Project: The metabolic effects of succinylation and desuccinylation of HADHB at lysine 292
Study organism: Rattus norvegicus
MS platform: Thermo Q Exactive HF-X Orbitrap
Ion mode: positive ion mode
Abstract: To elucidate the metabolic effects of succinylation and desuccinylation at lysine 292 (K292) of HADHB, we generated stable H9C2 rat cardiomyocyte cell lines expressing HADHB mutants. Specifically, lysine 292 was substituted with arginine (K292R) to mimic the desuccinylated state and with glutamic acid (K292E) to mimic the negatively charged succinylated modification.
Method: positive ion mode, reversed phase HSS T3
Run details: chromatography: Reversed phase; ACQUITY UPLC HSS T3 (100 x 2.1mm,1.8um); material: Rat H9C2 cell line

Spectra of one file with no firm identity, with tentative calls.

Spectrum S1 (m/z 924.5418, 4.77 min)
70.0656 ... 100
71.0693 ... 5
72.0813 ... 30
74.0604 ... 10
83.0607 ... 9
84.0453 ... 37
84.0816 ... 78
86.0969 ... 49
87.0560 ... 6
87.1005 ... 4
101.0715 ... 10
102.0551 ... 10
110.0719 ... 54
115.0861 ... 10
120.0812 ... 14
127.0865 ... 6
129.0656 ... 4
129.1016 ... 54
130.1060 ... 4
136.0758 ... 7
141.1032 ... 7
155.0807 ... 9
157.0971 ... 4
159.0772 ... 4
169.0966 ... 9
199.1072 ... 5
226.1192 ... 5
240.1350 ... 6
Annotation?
Fragments with one fitting formula: 136.0758 C8H10NO+, 115.0861 C5H11N2O+, 102.0551 C4H8NO2+, 101.0715 C4H9N2O+, 87.0560 C3H7N2O+, 86.0969 C5H12N+, 84.0816 C5H10N+, 83.0607 C4H7N2+, 74.0604 C3H8NO+, 72.0813 C4H10N+, 70.0656 C4H8N+.

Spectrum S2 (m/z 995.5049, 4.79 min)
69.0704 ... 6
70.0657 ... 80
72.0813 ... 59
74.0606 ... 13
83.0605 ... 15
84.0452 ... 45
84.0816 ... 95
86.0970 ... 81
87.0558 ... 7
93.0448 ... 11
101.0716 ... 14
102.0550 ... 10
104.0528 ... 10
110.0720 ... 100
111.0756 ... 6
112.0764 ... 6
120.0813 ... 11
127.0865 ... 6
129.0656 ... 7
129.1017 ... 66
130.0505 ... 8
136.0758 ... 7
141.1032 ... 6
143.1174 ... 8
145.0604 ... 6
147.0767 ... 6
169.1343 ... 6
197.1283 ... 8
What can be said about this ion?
Fragments with one fitting formula: 169.1343 C9H17N2O+, 147.0767 C5H11N2O3+, 145.0604 C5H9N2O3+, 136.0758 C8H10NO+, 130.0505 C5H8NO3+, 129.0656 C5H9N2O2+, 112.0764 C6H10NO+, 102.0550 C4H8NO2+, 101.0716 C4H9N2O+, 93.0448 C5H5N2+, 87.0558 C3H7N2O+, 86.0970 C5H12N+, 84.0452 C4H6NO+, 83.0605 C4H7N2+, 74.0606 C3H8NO+, 72.0813 C4H10N+, 70.0657 C4H8N+, 69.0704 C5H9+.

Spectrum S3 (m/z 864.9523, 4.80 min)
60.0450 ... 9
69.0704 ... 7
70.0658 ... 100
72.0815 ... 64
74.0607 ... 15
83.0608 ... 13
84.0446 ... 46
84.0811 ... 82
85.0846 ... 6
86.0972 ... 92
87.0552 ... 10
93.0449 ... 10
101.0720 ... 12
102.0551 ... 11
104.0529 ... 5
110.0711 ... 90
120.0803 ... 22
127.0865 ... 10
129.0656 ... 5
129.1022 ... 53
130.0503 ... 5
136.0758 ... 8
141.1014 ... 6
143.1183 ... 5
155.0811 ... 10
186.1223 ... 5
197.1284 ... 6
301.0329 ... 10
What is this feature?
Fragments with one fitting formula: 143.1183 C7H15N2O+, 136.0758 C8H10NO+, 130.0503 C5H8NO3+, 129.0656 C5H9N2O2+, 110.0711 C5H8N3+, 102.0551 C4H8NO2+, 93.0449 C5H5N2+, 87.0552 C3H7N2O+, 86.0972 C5H12N+, 84.0811 C5H10N+, 84.0446 C4H6NO+, 83.0608 C4H7N2+, 74.0607 C3H8NO+, 72.0815 C4H10N+, 70.0658 C4H8N+, 69.0704 C5H9+, 60.0450 C2H6NO+.
